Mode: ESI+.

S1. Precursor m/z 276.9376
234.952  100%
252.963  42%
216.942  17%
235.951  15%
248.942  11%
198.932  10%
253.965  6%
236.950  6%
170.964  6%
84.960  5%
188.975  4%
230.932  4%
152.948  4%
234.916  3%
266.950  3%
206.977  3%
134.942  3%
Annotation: Reads as inorganic or metal-containing ion. Estimated probability 0.80. tR 1.6 min.

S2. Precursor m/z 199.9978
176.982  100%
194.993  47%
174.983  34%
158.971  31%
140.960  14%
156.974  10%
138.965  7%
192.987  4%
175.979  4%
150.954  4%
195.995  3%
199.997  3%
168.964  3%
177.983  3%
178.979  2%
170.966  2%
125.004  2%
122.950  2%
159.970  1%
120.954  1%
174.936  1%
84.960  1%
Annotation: Reads as inorganic or metal-containing ion. Estimated probability 0.80. tR 1.6 min.

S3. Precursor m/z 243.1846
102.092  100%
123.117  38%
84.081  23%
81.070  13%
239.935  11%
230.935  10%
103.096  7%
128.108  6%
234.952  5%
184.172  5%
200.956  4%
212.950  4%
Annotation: By mass alone: 128.108 C7H14NO+, 123.117 C9H15+, 84.081 C5H10N+, 81.070 C6H9+. tR 1.6 min.

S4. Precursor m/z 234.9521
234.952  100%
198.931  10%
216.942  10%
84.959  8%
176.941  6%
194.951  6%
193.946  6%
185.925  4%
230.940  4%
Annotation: Reads as inorganic or metal-containing ion. Estimated probability 0.80. tR 1.6 min.

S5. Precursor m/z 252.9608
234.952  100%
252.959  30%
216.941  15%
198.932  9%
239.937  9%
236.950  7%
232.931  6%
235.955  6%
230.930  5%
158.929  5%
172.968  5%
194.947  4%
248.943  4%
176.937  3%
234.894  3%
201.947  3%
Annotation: Reads as inorganic or metal-containing ion. Estimated probability 0.80. tR 1.9 min.

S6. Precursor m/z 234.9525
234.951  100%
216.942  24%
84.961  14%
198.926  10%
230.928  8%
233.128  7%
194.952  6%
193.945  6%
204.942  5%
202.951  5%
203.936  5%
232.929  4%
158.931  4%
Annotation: Reads as inorganic or metal-containing ion. Estimated probability 0.80. tR 2.0 min.

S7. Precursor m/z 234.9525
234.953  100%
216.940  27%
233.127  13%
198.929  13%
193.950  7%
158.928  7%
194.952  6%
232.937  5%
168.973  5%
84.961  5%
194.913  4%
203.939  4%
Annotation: Reads as inorganic or metal-containing ion. Estimated probability 0.80. tR 2.0 min.

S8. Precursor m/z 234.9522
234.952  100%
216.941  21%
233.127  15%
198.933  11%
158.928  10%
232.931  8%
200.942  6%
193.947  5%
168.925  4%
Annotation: Reads as inorganic or metal-containing ion. Estimated probability 0.65. tR 2.1 min.

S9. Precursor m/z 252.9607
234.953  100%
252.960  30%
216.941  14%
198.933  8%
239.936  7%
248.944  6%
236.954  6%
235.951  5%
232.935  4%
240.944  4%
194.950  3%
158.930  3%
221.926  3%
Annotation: Reads as inorganic or metal-containing ion. Estimated probability 0.80. tR 2.1 min.

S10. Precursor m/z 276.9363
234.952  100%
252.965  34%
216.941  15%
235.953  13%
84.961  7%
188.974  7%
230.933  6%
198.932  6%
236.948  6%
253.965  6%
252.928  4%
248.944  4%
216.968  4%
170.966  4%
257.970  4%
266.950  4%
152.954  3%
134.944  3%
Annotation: Reads as inorganic or metal-containing ion. Estimated probability 0.80. tR 2.1 min.

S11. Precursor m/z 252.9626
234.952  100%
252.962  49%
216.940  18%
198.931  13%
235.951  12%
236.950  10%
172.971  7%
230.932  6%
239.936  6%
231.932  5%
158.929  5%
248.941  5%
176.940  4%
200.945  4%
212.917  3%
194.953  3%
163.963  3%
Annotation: Reads as inorganic or metal-containing ion. Estimated probability 0.80. tR 2.1 min.

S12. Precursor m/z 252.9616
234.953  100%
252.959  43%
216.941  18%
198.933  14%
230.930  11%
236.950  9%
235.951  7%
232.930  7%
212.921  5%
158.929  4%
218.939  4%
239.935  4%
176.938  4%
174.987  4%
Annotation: Reads as inorganic or metal-containing ion. Estimated probability 0.80. tR 2.2 min.

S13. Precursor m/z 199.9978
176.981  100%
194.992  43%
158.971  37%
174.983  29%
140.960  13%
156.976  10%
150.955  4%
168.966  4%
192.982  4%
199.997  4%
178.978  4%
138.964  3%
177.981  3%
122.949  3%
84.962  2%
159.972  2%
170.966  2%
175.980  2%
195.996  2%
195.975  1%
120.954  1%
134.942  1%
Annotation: Reads as inorganic or metal-containing ion. Estimated probability 0.80. tR 2.2 min.

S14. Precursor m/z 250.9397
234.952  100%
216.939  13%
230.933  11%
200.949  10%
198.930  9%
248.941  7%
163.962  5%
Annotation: Reads as inorganic or metal-containing ion. Estimated probability 0.80. tR 2.3 min.

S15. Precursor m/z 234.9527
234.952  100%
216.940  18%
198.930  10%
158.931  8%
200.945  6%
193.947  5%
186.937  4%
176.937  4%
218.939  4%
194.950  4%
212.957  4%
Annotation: Reads as inorganic or metal-containing ion. Estimated probability 0.80. tR 2.3 min.

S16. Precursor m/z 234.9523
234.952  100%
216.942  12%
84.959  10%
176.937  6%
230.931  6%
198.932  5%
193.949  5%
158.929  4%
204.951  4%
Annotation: Reads as inorganic or metal-containing ion. Estimated probability 0.80. tR 2.3 min.

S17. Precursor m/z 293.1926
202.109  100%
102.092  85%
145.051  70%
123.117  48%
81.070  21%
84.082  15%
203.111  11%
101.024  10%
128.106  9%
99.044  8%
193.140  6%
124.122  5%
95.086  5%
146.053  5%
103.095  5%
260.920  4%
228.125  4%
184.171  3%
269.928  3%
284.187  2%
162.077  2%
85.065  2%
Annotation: By mass alone: 123.117 C9H15+, 84.082 C5H10N+, 81.070 C6H9+. tR 2.7 min.

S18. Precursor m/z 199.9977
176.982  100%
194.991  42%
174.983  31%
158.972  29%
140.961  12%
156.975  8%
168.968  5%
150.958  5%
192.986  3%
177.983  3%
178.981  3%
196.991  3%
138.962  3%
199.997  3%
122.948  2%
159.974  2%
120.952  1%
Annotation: Reads as inorganic or metal-containing ion. Estimated probability 0.80. tR 2.7 min.

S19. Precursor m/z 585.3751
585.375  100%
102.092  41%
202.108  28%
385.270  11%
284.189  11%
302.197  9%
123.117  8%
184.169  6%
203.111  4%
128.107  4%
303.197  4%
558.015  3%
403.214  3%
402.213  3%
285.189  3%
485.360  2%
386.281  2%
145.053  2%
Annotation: C30H53N2O9+; most likely C30H52N2O9 as [M+H]+. No structure assigned. Estimated probability 0.72. tR 2.7 min.
Annotated peaks: 102.092 = C5H12NO+; 123.117 = C9H15+; 202.108 = C9H16NO4+; 284.189 = C18H24N2O+•; 302.197 = C15H28NO5+; 385.270 = C20H37N2O5+; 402.213 = C19H32NO8+; 485.360 = C26H49N2O6+; 585.375 = C30H53N2O9+ (precursor)

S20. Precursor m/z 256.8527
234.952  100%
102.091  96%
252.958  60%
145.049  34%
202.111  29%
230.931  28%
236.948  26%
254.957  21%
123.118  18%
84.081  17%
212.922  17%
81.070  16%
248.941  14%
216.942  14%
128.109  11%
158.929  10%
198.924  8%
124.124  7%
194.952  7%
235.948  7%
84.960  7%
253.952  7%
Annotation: No confident match or formula. tR 2.7 min.

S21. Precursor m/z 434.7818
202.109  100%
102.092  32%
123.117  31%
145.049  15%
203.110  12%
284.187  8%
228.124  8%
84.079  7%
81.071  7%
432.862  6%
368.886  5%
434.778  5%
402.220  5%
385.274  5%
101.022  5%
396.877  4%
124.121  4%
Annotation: By mass alone: 123.117 C9H15+, 102.092 C5H12NO+, 81.071 C6H9+. tR 2.9 min.

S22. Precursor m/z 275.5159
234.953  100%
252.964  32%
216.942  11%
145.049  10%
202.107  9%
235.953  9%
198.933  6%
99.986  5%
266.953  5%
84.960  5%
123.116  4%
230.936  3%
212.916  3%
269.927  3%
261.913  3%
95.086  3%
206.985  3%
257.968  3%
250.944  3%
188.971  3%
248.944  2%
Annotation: Reads as inorganic or metal-containing ion. Estimated probability 0.80. tR 2.9 min.

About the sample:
Organism or sample type: Mus musculus
Instrument: impact
Preparation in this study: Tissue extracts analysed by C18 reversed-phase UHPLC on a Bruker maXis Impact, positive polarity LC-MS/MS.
Run details: treatment: Trichomonas colonization; material: cervix; method: C18 RP-UHPLC positive maXis Impact
